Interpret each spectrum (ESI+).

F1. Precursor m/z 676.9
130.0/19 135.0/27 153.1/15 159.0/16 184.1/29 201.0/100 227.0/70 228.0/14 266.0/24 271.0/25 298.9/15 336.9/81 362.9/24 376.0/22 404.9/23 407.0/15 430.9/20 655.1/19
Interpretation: Likely inorganic or metal-containing ion. Estimated probability 0.65. RT 780 s.

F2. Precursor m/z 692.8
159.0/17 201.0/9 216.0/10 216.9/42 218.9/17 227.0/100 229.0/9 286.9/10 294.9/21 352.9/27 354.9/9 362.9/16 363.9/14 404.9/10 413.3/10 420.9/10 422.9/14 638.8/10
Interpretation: Likely inorganic or metal-containing ion. Estimated probability 0.65. RT 783 s.

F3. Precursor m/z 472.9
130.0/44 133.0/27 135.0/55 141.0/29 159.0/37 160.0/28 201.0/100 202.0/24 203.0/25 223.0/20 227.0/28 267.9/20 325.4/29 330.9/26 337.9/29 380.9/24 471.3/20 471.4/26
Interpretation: Likely inorganic or metal-containing ion. Estimated probability 0.65. RT 783 s.

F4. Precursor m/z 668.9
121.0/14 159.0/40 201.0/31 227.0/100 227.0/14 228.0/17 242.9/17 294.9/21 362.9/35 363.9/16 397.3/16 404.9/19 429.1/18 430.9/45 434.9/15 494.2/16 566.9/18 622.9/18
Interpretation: Likely inorganic or metal-containing ion. Estimated probability 0.65. RT 783 s.

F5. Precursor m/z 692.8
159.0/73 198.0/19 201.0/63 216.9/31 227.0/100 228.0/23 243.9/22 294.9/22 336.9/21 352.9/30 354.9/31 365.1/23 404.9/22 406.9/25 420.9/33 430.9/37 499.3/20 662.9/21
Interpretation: Likely inorganic or metal-containing ion. Estimated probability 0.65. RT 784 s.

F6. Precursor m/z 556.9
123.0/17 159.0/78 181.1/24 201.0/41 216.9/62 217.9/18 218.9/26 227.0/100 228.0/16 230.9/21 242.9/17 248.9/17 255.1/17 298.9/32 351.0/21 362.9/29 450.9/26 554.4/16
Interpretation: Likely inorganic or metal-containing ion. Estimated probability 0.65. RT 785 s.

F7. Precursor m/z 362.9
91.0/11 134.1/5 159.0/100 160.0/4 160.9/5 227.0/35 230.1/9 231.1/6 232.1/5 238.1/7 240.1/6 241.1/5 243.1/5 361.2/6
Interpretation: Likely inorganic or metal-containing ion. Estimated probability 0.80. RT 790 s.

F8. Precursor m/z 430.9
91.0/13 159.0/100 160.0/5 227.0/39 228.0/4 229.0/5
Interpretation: Likely inorganic or metal-containing ion. Estimated probability 0.80. RT 791 s.

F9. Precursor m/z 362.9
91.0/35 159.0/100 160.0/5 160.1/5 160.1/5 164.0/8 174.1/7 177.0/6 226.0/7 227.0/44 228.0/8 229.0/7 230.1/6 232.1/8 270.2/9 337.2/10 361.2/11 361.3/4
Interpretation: Likely inorganic or metal-containing ion. Estimated probability 0.80. RT 791 s.

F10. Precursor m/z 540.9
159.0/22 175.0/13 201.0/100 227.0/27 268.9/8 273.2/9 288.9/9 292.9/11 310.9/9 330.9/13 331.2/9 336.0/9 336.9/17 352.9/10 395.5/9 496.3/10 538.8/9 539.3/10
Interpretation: Likely inorganic or metal-containing ion. Estimated probability 0.65. RT 792 s.

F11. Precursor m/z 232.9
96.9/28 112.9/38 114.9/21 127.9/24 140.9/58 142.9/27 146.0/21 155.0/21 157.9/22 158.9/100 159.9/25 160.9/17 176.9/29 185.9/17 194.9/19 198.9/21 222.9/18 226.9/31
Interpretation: Likely inorganic or metal-containing ion. Estimated probability 0.65. RT 797 s.

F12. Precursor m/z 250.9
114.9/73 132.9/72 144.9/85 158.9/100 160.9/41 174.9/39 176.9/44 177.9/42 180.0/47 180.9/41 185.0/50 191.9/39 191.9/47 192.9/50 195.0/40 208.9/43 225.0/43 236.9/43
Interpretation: Likely inorganic or metal-containing ion. Estimated probability 0.65. RT 798 s.

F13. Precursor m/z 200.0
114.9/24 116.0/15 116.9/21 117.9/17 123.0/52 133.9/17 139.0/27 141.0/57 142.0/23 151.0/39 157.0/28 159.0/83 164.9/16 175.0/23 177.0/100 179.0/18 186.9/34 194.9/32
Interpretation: Likely inorganic or metal-containing ion. Estimated probability 0.65. RT 802 s.

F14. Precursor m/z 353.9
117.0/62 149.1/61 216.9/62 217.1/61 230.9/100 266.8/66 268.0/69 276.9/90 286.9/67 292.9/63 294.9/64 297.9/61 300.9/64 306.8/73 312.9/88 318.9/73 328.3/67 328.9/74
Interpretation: Likely inorganic or metal-containing ion. Estimated probability 0.65. RT 805 s.

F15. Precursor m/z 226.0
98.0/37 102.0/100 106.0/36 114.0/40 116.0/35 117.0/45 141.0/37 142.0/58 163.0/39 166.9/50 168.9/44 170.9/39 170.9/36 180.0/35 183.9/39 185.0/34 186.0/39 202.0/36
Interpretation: Likely inorganic or metal-containing ion. Estimated probability 0.65. RT 807 s.

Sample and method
Sample origin: Homo sapiens
MS platform: maXis
Study design: Longitudinal sputum samples from cystic fibrosis patients were profiled by untargeted LC-MS/MS to see how the sputum metabolome changes through pulmonary exacerbation, treatment and stable periods. The design also examines patient-to-patient variation, including one patient followed over several exacerbations.
Extract: ethyl acetate then methanol
Material: sputum
Clinical group: cystic fibrosis
Method: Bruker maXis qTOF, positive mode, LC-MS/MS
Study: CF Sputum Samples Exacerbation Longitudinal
Keywords: cystic fibrosis, sputum
Accession: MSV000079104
